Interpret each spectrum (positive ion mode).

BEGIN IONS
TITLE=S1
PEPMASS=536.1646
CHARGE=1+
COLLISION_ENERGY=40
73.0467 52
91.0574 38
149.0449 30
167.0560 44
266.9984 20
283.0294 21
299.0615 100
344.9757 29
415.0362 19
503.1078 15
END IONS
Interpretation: Likely siloxane background ion. Observed at 373 s.

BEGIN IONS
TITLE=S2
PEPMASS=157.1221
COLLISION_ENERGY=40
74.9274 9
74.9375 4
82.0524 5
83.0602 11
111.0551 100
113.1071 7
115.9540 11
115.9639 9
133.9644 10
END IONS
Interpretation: Best ion formula, uncertain: C9H17O2+. The call may need more than this one scan. Some main peaks are unassigned, so the spectrum may be mixed. The spectrum may be mixed. Observed at 374 s.

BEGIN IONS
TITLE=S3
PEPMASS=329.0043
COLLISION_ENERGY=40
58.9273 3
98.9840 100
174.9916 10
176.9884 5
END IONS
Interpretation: Best ion formula, uncertain: C9H19Cl3O4P+. What was isolated is the M+2 isotope of that ion. Observed at 374 s.

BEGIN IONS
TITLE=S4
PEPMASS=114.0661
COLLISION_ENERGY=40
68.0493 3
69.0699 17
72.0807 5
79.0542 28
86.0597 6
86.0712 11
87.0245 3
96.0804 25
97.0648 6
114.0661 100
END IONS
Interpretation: Best ion formula, uncertain: C4H8N3O+. The call may need more than this one scan. The spectrum may be mixed. Observed at 374 s.

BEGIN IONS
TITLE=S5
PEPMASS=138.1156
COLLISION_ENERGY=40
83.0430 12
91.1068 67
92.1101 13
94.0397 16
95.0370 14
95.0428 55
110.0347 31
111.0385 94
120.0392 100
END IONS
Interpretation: No formula scored well. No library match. The spectrum may be mixed. Observed at 374 s.

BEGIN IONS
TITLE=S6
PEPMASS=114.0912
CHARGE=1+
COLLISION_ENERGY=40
69.0697 100 C5H9+ (loss of CH3NO)
70.0731 17
72.0807 17 C4H10N+ (loss of C2H2O)
73.0645 18 C4H9O+ (loss of C2H3N)
80.0573 39
97.0648 50 C6H9O+ (loss of NH3)
97.0840 30
END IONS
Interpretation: C6H12NO+; most likely C6H11NO as [M+H]+. No structure assigned. Observed at 375 s.

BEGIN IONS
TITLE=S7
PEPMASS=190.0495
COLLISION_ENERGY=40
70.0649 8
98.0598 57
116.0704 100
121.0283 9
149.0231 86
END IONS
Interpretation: Best ion formula, uncertain: C10H8NO3+. The spectrum may be mixed. Observed at 376 s.

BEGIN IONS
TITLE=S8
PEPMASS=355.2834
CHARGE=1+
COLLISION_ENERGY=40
57.0700 63 C4H9+
71.0855 21 C5H11+
73.0467 37
81.0697 15 C6H9+
91.0572 33
95.0854 19 C7H11+
127.1115 35 C8H15O+
155.1431 17 C10H19O+
285.0095 37
355.2841 100 C21H39O4+ (precursor)
END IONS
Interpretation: Best ion formula, uncertain: C21H39O4+. Observed at 376 s.

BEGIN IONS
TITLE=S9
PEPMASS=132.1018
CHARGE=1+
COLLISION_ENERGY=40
69.0698 9 C5H9+ (loss of CH5NO2)
86.0962 100 C5H12N+ (loss of CH2O2)
114.0913 4
132.1017 23 C6H14NO2+ (precursor)
END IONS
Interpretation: [M+H]+ of C6H13NO2; a weak lead is Isoleucine, CCC(C)C(N)C(=O)O or something close to it. Class: Carboxylic acids and derivatives. Observed at 378 s.
Chance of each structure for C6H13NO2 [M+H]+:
  0.53 Isoleucine, CCC(C)C(N)C(=O)O
  0.09 Leucine, CC(C)CC(N)C(=O)O
  0.03 Norleucine, CCCCC(N)C(=O)O
  0.35 something else

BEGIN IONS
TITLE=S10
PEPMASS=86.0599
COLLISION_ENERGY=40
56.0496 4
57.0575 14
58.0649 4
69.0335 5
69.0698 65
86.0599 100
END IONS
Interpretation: C4H8NO+; most likely C4H7NO as [M+H]+. No structure assigned. The spectrum may be mixed. Observed at 378 s.

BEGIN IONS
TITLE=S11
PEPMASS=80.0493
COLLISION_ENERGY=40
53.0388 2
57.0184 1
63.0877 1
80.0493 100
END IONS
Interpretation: Composition C5H6N+; not identified further. Observed at 378 s.

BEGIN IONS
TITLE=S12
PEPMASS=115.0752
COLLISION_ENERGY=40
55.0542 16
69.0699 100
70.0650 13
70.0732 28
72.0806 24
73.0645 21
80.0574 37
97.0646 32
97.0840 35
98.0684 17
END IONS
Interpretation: Neutral losses: H2O to 97.0646, CH2O2 to 69.0699. Fragments with one fitting formula: 97.0646 C6H9O+, 73.0645 C4H9O+, 70.0650 C4H8N+, 69.0699 C5H9+, 55.0542 C4H7+. No formula scored well. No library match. The spectrum may be mixed. Observed at 378 s.

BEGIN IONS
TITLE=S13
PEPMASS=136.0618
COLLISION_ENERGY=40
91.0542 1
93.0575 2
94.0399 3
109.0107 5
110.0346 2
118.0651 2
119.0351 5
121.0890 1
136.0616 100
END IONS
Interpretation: Neutral losses: NH3 to 119.0351. Fragments with one fitting formula: 119.0351 C5H3N4+, 94.0399 C4H4N3+, 91.0542 C7H7+. Commonly read as 91.0542 (benzyl or tropylium), though other structures fit. No formula scored well. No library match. The spectrum may be mixed. Observed at 379 s.

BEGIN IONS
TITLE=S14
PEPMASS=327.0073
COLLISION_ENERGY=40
57.0700 52 C4H9+
67.0543 6 C5H7+
98.9840 100
109.1010 6 C8H13+
127.1116 27 C8H15O+ (loss of CH4Cl3O3P)
174.9917 19
226.2181 4
233.0376 4
251.0004 7
327.0077 7 C9H19Cl3O4P+ (precursor)
END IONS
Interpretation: Best ion formula, uncertain: C9H19Cl3O4P+. The spectrum may be mixed. Observed at 380 s.

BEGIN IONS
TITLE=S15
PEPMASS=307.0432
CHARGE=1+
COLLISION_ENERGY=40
121.1434 6
159.8298 6
175.0013 33 C5H4KN4O+ (loss of C5H8O4)
285.9579 6
294.0140 6
307.0434 100 C10H12KN4O5+ (precursor)
END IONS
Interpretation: Best ion formula, uncertain: C10H12KN4O5+. Another ion of the same compound would help confirm this. Observed at 380 s.

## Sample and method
Mass spectrometer: Thermo Q Exactive HF-X Orbitrap
Run type: pooled QC
Method: data-dependent MS/MS, positive mode
Run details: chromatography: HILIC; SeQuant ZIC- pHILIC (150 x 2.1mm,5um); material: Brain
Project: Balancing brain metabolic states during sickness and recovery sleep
